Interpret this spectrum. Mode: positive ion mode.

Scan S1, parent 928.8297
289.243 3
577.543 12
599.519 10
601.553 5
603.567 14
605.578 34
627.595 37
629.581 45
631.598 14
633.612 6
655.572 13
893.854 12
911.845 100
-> Ion formula probably C59H110NO6+. This scan alone may not settle the call. Observed at 28.5 min.

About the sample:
MS platform: LTQ Velos ETD
Run type: pooled QC
Method: LC-MS/MS lipidomics positive mode
Title: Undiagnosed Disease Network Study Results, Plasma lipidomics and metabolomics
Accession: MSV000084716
